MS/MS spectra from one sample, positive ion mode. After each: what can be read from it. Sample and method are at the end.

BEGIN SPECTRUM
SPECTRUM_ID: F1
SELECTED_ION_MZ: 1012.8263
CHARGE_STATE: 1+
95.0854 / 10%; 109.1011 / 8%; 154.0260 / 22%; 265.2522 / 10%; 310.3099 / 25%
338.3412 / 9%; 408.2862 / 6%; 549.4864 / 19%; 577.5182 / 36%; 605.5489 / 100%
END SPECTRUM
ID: Low-mass fragments fit 109.1011 C8H13+, 95.0854 C7H11+. Retention time: 67.8 min.

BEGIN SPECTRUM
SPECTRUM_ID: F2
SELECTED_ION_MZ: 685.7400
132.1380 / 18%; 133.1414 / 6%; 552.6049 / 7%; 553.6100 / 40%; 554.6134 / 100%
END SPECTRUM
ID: Likely inorganic or metal-containing ion. This scan alone may not settle the call. Retention time: 67.8 min.

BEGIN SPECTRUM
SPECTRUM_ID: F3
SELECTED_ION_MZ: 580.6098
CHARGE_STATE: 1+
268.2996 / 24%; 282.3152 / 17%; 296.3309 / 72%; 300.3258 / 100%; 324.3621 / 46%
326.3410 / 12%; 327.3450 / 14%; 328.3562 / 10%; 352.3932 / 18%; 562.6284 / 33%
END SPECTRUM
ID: Likely inorganic or metal-containing ion. This scan alone may not settle the call. Retention time: 67.8 min.

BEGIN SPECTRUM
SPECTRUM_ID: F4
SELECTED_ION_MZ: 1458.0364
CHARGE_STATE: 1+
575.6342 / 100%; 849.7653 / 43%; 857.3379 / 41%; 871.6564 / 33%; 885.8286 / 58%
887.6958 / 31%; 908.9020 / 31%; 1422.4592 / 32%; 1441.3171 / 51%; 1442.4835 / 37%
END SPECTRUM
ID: Tentative composition C81H151O17P2+. Another ion of the same compound would help confirm this. Much of the strong signal is not assigned to this ion. Retention time: 67.9 min.

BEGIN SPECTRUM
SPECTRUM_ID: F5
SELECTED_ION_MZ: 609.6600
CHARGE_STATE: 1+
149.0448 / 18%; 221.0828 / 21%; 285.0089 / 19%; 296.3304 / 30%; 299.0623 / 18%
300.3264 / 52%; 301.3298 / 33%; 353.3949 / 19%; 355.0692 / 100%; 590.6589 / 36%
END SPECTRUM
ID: Likely inorganic or metal-containing ion. This scan alone may not settle the call. Retention time: 67.9 min.

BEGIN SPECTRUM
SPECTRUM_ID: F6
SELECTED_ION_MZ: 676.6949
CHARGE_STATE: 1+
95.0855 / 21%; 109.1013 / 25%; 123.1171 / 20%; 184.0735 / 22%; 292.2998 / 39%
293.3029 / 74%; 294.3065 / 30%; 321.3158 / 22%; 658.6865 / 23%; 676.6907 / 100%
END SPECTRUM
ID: Mass differences fit H2O to 658.6865. Low-mass fragments fit 123.1171 C9H15+, 109.1013 C8H13+, 95.0855 C7H11+. Retention time: 68.0 min.

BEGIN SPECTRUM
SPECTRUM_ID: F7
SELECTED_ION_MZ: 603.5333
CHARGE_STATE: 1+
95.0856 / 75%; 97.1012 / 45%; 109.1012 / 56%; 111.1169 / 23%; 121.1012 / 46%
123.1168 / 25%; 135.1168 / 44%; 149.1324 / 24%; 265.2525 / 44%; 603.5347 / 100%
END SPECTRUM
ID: C39H71O4+; most likely C39H72O5 as [M+H-H2O]+. No structure assigned. Likely class: Glycerolipids. Retention time: 68.1 min.

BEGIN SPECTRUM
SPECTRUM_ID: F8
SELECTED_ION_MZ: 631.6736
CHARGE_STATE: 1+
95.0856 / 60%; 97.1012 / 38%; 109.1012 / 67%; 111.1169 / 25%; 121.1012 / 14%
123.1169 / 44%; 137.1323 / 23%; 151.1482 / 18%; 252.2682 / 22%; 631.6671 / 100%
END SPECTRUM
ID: Low-mass fragments fit 151.1482 C11H19+, 137.1323 C10H17+, 123.1169 C9H15+, 121.1012 C9H13+, 111.1169 C8H15+, 109.1012 C8H13+, 97.1012 C7H13+, 95.0856 C7H11+. Tentative formulas, best first: C44H87O+ 0.34. Retention time: 68.2 min.

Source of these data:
Organism or sample type: Homo sapiens
Acquired on: LTQ Orbitrap Velos
Sample metadata: method: lipidomics LC-MS/MS positive mode, HSS T3 column, LTQ Orbitrap Velos; time: 0 h; material: primary human airway epithelial cells; treatment: icMERS-CoV infection
Title: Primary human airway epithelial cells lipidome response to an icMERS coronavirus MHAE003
